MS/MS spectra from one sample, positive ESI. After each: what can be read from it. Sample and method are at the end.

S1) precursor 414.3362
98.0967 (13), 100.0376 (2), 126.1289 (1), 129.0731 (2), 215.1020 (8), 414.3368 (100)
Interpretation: Likely formula C27H43NO2 ([M+H]+, ion C27H44NO2+). Likely class: Steroids and steroid derivatives. Estimated probability 0.72. It comes off at 5.6 min.
Annotated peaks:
- 414.3368 = C27H44NO2+ precursor
- 98.0967 = C6H12N+
Structure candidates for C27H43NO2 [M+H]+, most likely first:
- 41% Veralkamine, CC1CCC(C(C)C2(C)C3=CCC4C(CC=C5CC(O)CCC54C)C3CC2O)NC1
- 13% Ziebeimine, CC1CCC2C(C)C3=C(CN2C1)C1CC2C(CC(O)C4CC(O)CCC42C)C1CC3
- 12% Petiline, CC1CCC(C(C)C2CCC3C4CC(=O)C5CC(O)CCC5(C)C4CCC23C)=NC1
- 34% other

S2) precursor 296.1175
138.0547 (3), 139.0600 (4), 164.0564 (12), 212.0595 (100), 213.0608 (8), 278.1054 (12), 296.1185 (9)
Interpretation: Best ion formula, uncertain: C12H18N5O2S+. Estimated probability 0.57. It comes off at 5.6 min.
Annotated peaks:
- 296.1185 = C12H18N5O2S+ precursor
- 212.0595 = C7H10N5OS+ (loss of C5H8O)
- 164.0564 = C6H6N5O+ (loss of C6H12OS)

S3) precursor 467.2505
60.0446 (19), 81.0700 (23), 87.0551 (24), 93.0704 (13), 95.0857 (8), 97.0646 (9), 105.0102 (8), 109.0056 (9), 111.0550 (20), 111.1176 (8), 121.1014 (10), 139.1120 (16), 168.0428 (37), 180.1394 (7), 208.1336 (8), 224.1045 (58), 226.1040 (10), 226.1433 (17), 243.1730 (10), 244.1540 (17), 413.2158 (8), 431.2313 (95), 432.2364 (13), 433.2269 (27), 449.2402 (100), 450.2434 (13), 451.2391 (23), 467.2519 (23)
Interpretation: Neutral losses: H2O to 449.2402. By mass alone: 139.1120 C9H15O+, 121.1014 C9H13+, 111.0550 C5H7N2O+, 97.0646 C6H9O+, 95.0857 C7H11+, 93.0704 C7H9+, 87.0551 C3H7N2O+, 81.0700 C6H9+, 60.0446 C2H6NO+. It comes off at 5.7 min.

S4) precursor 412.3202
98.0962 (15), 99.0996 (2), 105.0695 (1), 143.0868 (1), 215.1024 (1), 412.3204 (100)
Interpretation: Composition C27H42NO2+; not identified further. This scan alone may not settle the call. Estimated probability 0.92. It comes off at 5.7 min.
Annotated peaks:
- 412.3204 = C27H42NO2+ precursor
- 105.0695 = C8H9+
- 98.0962 = C6H12N+

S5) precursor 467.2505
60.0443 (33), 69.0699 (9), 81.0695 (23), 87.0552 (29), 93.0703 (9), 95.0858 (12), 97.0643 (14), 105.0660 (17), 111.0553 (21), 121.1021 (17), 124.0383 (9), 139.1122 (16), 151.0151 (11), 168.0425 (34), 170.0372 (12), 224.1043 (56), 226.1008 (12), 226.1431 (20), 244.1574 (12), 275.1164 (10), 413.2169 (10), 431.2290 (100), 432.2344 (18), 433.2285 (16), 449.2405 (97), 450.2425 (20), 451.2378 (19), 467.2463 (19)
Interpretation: Neutral losses: H2O to 449.2405, 2 H2O to 431.2290. By mass alone: 139.1122 C9H15O+, 111.0553 C5H7N2O+, 105.0660 C3H9N2O2+, 97.0643 C6H9O+, 95.0858 C7H11+, 93.0703 C7H9+, 87.0552 C3H7N2O+, 81.0695 C6H9+, 69.0699 C5H9+, 60.0443 C2H6NO+. It comes off at 5.7 min.

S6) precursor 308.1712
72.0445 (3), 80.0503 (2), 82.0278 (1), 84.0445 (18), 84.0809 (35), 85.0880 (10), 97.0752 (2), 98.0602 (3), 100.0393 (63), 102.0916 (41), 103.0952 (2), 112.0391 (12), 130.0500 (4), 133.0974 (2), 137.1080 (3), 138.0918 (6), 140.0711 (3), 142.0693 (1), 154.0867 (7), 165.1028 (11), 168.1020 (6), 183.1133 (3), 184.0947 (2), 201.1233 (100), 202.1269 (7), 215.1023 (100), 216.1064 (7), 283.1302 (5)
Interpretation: By mass alone: 165.1028 C9H13N2O+, 102.0916 C5H12NO+, 100.0393 C4H6NO2+, 84.0809 C5H10N+, 84.0445 C4H6NO+. Commonly read as 84.0809 (lysine or pipecolate immonium), 84.0445 (glutamate or glutamine fragment), though other structures fit. It comes off at 5.8 min.

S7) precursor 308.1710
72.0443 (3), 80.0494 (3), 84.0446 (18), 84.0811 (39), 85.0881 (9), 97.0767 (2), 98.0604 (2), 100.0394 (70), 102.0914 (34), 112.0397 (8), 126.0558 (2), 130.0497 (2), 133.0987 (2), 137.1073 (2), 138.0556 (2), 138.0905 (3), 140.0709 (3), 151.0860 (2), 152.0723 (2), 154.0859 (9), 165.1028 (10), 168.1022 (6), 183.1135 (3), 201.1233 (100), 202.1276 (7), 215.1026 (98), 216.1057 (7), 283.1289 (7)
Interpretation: By mass alone: 165.1028 C9H13N2O+, 102.0914 C5H12NO+, 100.0394 C4H6NO2+, 84.0811 C5H10N+, 84.0446 C4H6NO+. Commonly read as 84.0811 (lysine or pipecolate immonium), 84.0446 (glutamate or glutamine fragment), though other structures fit. It comes off at 5.8 min.

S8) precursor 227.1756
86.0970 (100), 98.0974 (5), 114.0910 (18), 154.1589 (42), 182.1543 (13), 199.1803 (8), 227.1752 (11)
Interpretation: Tentatively Cyclo(L-leucyl-leucyl), CC(C)CC1NC(=O)C(CC(C)C)NC1=O or a related isomer (C12H22N2O2, [M+H]+). Estimated probability 0.51. It comes off at 5.8 min.
Annotated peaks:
- 227.1752 = C12H23N2O2+ precursor
- 199.1803 = C11H23N2O+ (loss of CO)
- 182.1543 = C11H20NO+ (loss of CH3NO)
- 154.1589 = C10H20N+ (loss of C2H3NO2)
- 114.0910 = C6H12NO+ (loss of C6H11NO)
- 86.0970 = C5H12N+ (loss of C7H11NO2)
Structure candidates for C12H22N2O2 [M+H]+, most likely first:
- 51% Cyclo(L-leucyl-leucyl), CC(C)CC1NC(=O)C(CC(C)C)NC1=O
- 4% Cyclo-(Leu-Ile), CCC(C)C1N=C(O)C(CC(C)C)N=C1O
- 45% other

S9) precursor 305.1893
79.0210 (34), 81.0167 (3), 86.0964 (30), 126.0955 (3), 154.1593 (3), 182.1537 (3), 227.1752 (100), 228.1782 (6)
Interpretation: Tentative formulas, best first: C14H29N2O3S+, score 0.51. Top candidate: [M+H]+ of C14H28N2O3S. If C14H29N2O3S+: fragments: 227.1752 C12H23N2O2+, 86.0964 C5H12N+, 79.0210 C2H7OS+. It comes off at 5.9 min.

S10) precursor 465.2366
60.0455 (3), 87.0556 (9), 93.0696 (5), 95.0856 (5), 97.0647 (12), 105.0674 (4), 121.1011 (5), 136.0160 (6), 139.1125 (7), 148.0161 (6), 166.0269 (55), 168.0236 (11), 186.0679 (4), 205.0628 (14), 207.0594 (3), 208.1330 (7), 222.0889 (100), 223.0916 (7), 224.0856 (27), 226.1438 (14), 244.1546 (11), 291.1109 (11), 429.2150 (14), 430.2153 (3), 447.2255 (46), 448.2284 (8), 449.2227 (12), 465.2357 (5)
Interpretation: Neutral losses: H2O to 447.2255, 2 H2O to 429.2150. By mass alone: 97.0647 C6H9O+, 87.0556 C3H7N2O+. It comes off at 5.9 min.

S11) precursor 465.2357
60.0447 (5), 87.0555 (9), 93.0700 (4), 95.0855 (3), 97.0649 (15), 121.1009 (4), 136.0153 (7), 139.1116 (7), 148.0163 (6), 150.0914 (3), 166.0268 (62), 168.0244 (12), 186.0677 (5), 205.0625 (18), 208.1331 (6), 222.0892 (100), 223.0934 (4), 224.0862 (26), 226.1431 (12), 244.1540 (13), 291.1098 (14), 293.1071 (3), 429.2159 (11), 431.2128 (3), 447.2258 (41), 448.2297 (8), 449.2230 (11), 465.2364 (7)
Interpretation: Neutral losses: H2O to 447.2258, 2 H2O to 429.2159. By mass alone: 139.1116 C9H15O+, 97.0649 C6H9O+, 87.0555 C3H7N2O+, 60.0447 C2H6NO+. It comes off at 5.9 min.

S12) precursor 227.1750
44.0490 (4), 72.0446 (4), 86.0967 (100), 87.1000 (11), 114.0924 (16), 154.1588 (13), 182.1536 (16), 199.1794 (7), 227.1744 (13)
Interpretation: Tentatively Cyclo(L-leucyl-leucyl), CC(C)CC1NC(=O)C(CC(C)C)NC1=O or a related isomer (C12H22N2O2, [M+H]+). Likely class: Carboxylic acids and derivatives. Estimated probability 0.51. It comes off at 6.0 min.
Annotated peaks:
- 227.1744 = C12H23N2O2+ precursor
- 182.1536 = C11H20NO+ (loss of CH3NO)
- 154.1588 = C10H20N+ (loss of C2H3NO2)
- 86.0967 = C5H12N+ (loss of C7H11NO2)
- 72.0446 = C3H6NO+ (loss of C9H17NO)
Structure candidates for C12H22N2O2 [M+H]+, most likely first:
- 51% Cyclo(L-leucyl-leucyl), CC(C)CC1NC(=O)C(CC(C)C)NC1=O
- 4% Cyclo-(Leu-Ile), CCC(C)C1N=C(O)C(CC(C)C)N=C1O
- 45% other

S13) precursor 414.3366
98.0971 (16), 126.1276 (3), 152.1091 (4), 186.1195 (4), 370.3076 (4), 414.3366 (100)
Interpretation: Likely formula C27H43NO2 ([M+H]+, ion C27H44NO2+). Estimated probability 0.73. It comes off at 6.1 min.
Annotated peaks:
- 414.3366 = C27H44NO2+ precursor
- 126.1276 = C8H16N+
- 98.0971 = C6H12N+
Structure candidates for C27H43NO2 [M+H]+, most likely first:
- 40% Veralkamine, CC1CCC(C(C)C2(C)C3=CCC4C(CC=C5CC(O)CCC54C)C3CC2O)NC1
- 12% Petiline, CC1CCC(C(C)C2CCC3C4CC(=O)C5CC(O)CCC5(C)C4CCC23C)=NC1
- 4% CC1CCC2C(C)C3C(CC4C5CC=C6CC(O)CCC6(C)C5CCC43C)ON2C1
- 44% other

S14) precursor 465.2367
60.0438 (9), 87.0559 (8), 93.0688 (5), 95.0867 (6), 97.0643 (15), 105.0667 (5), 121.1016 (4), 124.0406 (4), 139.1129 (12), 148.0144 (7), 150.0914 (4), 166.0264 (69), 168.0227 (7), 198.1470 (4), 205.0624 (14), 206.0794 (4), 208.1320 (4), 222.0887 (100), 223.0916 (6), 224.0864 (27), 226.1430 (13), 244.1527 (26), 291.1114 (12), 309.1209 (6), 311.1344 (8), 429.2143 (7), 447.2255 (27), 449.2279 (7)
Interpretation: Neutral losses: H2O to 447.2255. By mass alone: 97.0643 C6H9O+, 60.0438 C2H6NO+. It comes off at 6.2 min.

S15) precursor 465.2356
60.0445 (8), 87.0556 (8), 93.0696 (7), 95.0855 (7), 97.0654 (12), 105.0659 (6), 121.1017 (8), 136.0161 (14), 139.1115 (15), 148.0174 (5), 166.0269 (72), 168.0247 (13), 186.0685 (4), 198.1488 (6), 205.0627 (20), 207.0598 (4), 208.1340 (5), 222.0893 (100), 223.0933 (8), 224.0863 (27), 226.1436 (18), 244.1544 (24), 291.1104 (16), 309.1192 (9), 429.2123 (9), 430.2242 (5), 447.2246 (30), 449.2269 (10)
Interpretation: Neutral losses: H2O to 447.2246. By mass alone: 139.1115 C9H15O+, 121.1017 C9H13+, 105.0659 C3H9N2O2+, 95.0855 C7H11+, 93.0696 C7H9+, 87.0556 C3H7N2O+, 60.0445 C2H6NO+. It comes off at 6.2 min.

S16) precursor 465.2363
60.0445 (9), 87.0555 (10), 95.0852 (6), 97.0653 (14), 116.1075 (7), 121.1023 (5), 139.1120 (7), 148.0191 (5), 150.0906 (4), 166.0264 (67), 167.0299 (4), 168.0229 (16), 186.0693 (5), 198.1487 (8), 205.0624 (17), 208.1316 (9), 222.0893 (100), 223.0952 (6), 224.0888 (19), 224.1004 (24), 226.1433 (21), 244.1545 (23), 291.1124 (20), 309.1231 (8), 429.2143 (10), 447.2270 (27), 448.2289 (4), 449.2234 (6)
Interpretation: Neutral losses: H2O to 447.2270. By mass alone: 139.1120 C9H15O+, 116.1075 C6H14NO+, 97.0653 C6H9O+, 95.0852 C7H11+, 87.0555 C3H7N2O+, 60.0445 C2H6NO+. It comes off at 6.3 min.

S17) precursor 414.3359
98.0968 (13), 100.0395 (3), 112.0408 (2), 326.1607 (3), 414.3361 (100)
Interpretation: Best ion formula, uncertain: C27H44NO2+. Estimated probability 0.89. It comes off at 6.3 min.
Annotated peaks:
- 414.3361 = C27H44NO2+ precursor
- 100.0395 = C4H6NO2+
- 98.0968 = C6H12N+
Structure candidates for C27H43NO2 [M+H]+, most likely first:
- 28% Ziebeimine, CC1CCC2C(C)C3=C(CN2C1)C1CC2C(CC(O)C4CC(O)CCC42C)C1CC3
- 10% Veralkamine, CC1CCC(C(C)C2(C)C3=CCC4C(CC=C5CC(O)CCC54C)C3CC2O)NC1
- 62% other

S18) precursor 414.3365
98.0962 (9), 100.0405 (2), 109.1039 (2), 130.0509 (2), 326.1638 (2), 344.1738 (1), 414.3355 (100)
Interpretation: Best ion formula, uncertain: C27H44NO2+. This scan alone may not settle the call. It comes off at 6.3 min.

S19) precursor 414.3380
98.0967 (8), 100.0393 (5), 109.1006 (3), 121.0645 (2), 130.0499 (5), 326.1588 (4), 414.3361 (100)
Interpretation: Best ion formula, uncertain: C27H44NO2+. This scan alone may not settle the call. Estimated probability 0.86. It comes off at 6.3 min.
Annotated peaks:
- 414.3361 = C27H44NO2+ precursor
- 121.0645 = C8H9O+
- 109.1006 = C8H13+
- 100.0393 = C4H6NO2+
- 98.0967 = C6H12N+
Structure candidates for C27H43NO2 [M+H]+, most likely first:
- 23% Ziebeimine, CC1CCC2C(C)C3=C(CN2C1)C1CC2C(CC(O)C4CC(O)CCC42C)C1CC3
- 8% Veralkamine, CC1CCC(C(C)C2(C)C3=CCC4C(CC=C5CC(O)CCC54C)C3CC2O)NC1
- 69% other

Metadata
Organism: Streptomyces sp. BRA-346
MS platform: ESI-qQTOF Impact II
Preparation in this study: Ethyl acetate extraction of 7-day cultures in A1 medium, resuspended in DMSO; BEH C18 UPLC, Bruker Impact II qTOF, positive mode, data-dependent MS/MS.
Treatment: no elicitor
Method: positive mode UPLC-MS/MS
Extract: ethyl acetate crude extract
Medium: A1 medium
Data set: Streptomyces sp. BRA-346 ChemicalElicitation Sup
MassIVE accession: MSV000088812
